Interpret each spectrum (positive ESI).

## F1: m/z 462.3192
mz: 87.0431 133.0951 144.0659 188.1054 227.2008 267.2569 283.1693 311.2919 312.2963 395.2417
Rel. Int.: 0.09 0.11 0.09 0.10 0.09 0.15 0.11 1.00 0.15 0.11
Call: Ion formula probably C27H44NO5+. This scan alone may not settle the call. RT = 8.0 min.
Peak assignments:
87.0431: C4H7O2+
188.1054: C12H14NO+
227.2008: C14H27O2+
311.2919: C20H39O2+ (C7H5NO3 lost)
Possible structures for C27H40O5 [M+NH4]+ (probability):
CC1CCC2(OC1)OC1CC3C4CCC5CC(O)CCC5(C)C4C(=O)C(=O)C3(C)C1C2C, p=0.10
CC1COC2(OC3CC4C5CCC6CC(O)CCC6(C)C5CC(=O)C4(C)C3C2C)C(=O)C1, p=0.10
CC1CCC2(OC1)OC1CC3C4CCC5=CC(O)C(O)CC5(C)C4CC(=O)C3(C)C1C2C, p=0.07
Nummularogenin, CC1CCC2(OC1)OC1CC3C4CCC5CC(O)C(=O)CC5(C)C4CC(=O)C3(C)C1C2C, p=0.06
Kammogenin, CC1CCC2(OC1)OC1CC3C4CC=C5CC(O)C(O)CC5(C)C4CC(=O)C3(C)C1C2C, p=0.03
something else, p=0.64

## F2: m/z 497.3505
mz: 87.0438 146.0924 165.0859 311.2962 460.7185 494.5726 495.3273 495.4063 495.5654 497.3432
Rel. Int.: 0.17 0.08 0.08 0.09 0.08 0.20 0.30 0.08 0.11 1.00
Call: Ion formula probably C28H49O7+. This scan alone may not settle the call. RT = 8.0 min

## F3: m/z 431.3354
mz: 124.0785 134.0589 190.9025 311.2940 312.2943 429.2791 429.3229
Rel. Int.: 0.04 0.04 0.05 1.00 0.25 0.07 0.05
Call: Ion C24H47O6+, likely [M+H]+ of C24H46O6; structure open. RT = 8.0 min.
Peak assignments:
311.2940: C20H39O2+ (C4H8O4 lost)
Possible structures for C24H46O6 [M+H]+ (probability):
2-[2-(2-octadecanoyloxyethoxy)ethoxy]acetic acid, CCCCCCCCCCCCCCCCCC(=O)OCCOCCOCC(=O)O, p=0.48
Sorbitan stearate, CCCCCCCCCCCCCCCCCC(=O)OCC(O)C1OCC(O)C1O, p=0.05
something else, p=0.47

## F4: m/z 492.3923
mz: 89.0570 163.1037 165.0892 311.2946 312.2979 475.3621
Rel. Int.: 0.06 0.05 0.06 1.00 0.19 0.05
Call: Likely 2-[2-[2-(2-octadecanoyloxyethoxy)ethoxy]ethoxy]acetic acid, CCCCCCCCCCCCCCCCCC(=O)OCCOCCOCCOCC(=O)O or a close isomer (C26H50O7, [M+NH4]+). RT = 8.1 min.
Peak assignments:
311.2946: C20H39O2+ (C6H15NO5 lost)
475.3621: C26H51O7+ (NH3 lost)
Possible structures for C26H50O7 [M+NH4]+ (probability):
2-[2-[2-(2-octadecanoyloxyethoxy)ethoxy]ethoxy]acetic acid, CCCCCCCCCCCCCCCCCC(=O)OCCOCCOCCOCC(=O)O, p=0.75
something else, p=0.25

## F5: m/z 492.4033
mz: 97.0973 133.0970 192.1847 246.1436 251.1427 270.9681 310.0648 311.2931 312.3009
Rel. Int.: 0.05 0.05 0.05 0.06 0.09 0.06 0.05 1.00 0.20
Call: Formula candidates: C30H54NO4+ (score 0.45, explains 52%). RT = 8.1 min

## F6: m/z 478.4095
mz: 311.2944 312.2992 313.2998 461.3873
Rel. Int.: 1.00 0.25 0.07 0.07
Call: The ion is C26H56NO6+. Much of the strong signal is not assigned to this ion. RT = 8.2 min

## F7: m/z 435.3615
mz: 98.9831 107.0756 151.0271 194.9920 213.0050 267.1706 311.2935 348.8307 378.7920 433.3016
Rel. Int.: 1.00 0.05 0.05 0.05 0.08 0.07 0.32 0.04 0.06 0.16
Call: Ion formula probably C24H52O4P+. RT = 8.2 min.
Peak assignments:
98.9831: H4O4P+
267.1706: C12H28O4P+ (C12H24 lost)
Possible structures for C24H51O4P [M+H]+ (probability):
didodecyl hydrogen phosphate, CCCCCCCCCCCCOP(=O)(O)OCCCCCCCCCCCC, p=0.49
something else, p=0.51

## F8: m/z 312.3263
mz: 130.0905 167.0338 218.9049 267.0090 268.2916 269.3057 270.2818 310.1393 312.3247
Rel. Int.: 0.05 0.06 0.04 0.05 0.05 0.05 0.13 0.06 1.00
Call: Ion formula probably C20H42NO+. RT = 8.2 min

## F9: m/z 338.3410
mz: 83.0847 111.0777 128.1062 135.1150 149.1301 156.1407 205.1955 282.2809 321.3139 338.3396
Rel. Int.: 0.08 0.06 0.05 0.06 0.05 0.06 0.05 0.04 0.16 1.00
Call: The ion is C22H44NO+. This scan alone may not settle the call. RT = 8.4 min

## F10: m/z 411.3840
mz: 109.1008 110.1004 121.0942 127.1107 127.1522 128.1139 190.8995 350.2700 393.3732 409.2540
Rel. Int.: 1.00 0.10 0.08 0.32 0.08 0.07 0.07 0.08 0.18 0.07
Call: The ion is C26H51O3+. This scan alone may not settle the call. RT = 8.4 min.
Peak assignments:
109.1008: C8H13+
127.1107: C8H15O+
393.3732: C26H49O2+ (H2O lost)
Possible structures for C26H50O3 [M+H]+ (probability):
4-(oxolan-2-yl)butan-2-yl octadecanoate, CCCCCCCCCCCCCCCCCC(=O)OC(C)CCC1CCCO1, p=0.10
6-(oxiran-2-yl)hexyl octadecanoate, CCCCCCCCCCCCCCCCCC(=O)OCCCCCCC1CO1, p=0.03
something else, p=0.87

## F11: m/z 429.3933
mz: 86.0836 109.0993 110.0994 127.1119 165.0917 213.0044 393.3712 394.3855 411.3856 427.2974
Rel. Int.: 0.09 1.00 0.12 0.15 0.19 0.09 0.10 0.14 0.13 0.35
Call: The ion is C26H53O4+. This scan alone may not settle the call. Much of the strong signal is not assigned to this ion. RT = 8.4 min

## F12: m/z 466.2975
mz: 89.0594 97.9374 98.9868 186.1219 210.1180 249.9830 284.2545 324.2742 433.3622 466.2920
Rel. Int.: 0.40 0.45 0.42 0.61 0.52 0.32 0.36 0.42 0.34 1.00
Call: The ion is C26H44NO4S+. This scan alone may not settle the call. RT = 8.4 min

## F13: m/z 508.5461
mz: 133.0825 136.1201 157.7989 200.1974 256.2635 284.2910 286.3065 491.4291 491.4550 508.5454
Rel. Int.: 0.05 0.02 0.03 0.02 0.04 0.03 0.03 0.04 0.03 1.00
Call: Ion formula probably C34H70NO+. This scan alone may not settle the call. RT = 8.5 min

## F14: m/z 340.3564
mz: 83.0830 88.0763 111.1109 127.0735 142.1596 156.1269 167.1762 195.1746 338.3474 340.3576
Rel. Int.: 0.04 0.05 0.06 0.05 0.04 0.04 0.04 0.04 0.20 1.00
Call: The ion is C22H46NO+. This scan alone may not settle the call. RT = 8.6 min

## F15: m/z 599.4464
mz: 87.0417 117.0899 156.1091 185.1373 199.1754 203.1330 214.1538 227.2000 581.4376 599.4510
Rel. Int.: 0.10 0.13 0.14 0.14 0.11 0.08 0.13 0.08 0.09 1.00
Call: Ion formula probably C32H64NaO8+. This scan alone may not settle the call. RT = 8.6 min

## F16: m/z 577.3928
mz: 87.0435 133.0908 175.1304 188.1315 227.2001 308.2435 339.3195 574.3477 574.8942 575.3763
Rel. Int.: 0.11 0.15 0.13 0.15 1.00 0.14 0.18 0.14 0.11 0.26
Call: Ion formula probably C30H57O10+. This scan alone may not settle the call. RT = 8.7 min

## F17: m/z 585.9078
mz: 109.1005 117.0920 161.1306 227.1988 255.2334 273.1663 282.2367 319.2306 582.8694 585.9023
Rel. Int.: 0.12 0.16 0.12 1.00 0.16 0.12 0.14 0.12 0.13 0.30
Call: Small ions: 109.1005 C8H13+. RT = 8.7 min

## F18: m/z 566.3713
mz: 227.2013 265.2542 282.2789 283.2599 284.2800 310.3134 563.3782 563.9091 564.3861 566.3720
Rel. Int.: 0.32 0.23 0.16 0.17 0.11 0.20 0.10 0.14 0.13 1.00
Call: Unknown. RT = 8.7 min

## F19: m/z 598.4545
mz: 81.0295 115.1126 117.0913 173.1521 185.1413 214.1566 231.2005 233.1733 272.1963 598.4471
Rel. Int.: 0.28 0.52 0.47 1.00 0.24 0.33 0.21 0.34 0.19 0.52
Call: Ion formula probably C30H64NO10+. This scan alone may not settle the call. RT = 8.7 min

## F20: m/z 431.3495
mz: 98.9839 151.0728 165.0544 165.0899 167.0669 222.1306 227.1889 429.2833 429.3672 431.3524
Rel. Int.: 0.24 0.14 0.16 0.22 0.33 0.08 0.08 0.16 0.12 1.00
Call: Ion formula probably C28H47O3+. This scan alone may not settle the call. RT = 9.0 min

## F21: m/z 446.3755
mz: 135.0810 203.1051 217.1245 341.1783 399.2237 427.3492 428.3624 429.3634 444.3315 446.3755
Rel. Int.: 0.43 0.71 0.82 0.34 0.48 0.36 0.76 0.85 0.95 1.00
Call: Mass differences fit H2O to 428.3624. Small ions: 135.0810 C9H11O+. RT = 9.1 min

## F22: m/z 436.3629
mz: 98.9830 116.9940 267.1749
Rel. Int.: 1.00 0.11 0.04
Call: [M+H]+ of C24H51O4P; a weak lead is Tris(2-ethylhexyl)phosphate, CCCCC(CC)COP(=O)(OCC(CC)CCCC)OCC(CC)CCCC or something close to it. Likely class: Organic phosphoric acids and derivatives. The selected precursor is its M+1 isotope peak. RT = 9.1 min

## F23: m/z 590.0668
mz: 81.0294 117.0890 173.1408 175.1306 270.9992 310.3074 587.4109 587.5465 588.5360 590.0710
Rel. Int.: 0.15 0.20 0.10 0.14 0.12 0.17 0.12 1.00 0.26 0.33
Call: Likely inorganic or metal-containing ion. This scan alone may not settle the call. RT = 9.2 min

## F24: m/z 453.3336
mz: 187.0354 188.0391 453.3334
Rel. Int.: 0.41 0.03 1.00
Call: Ion formula probably C30H45O3+. This scan alone may not settle the call. RT = 9.2 min

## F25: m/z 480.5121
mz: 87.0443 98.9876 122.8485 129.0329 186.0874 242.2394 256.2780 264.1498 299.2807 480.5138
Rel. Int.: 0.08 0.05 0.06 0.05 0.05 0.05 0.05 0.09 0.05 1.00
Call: Ion formula probably C32H66NO+. This scan alone may not settle the call. RT = 9.3 min

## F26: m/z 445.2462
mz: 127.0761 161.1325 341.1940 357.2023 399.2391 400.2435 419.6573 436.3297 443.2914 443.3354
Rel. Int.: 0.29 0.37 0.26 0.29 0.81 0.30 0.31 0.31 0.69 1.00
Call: Mass differences fit CH2O2 to 399.2391. Small ions: 161.1325 C12H17+, 127.0761 C7H11O2+. RT = 9.3 min

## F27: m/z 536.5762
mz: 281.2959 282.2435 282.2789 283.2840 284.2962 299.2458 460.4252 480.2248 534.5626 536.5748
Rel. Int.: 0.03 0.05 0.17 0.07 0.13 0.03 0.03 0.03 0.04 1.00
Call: Ion formula probably C36H74NO+. RT = 9.5 min

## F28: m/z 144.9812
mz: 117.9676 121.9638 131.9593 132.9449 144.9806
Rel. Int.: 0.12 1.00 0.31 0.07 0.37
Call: Likely inorganic or metal-containing ion. RT = 9.6 min

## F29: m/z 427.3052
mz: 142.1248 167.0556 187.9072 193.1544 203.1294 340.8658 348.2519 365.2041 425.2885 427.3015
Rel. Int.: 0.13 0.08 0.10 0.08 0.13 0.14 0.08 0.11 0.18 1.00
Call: Ion formula probably C22H44NaO6+. This scan alone may not settle the call. RT = 9.6 min

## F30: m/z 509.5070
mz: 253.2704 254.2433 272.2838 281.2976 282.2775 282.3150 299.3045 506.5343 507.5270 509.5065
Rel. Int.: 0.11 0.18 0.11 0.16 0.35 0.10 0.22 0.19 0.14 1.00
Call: Ion formula probably C32H65N2O2+. This scan alone may not settle the call. RT = 9.7 min

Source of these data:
Organism: Homo sapiens
Acquired on: maXis
Study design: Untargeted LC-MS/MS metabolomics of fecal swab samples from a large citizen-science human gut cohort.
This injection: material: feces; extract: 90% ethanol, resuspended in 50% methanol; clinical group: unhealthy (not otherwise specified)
Dataset: AmericanGut3K dataset
Accession: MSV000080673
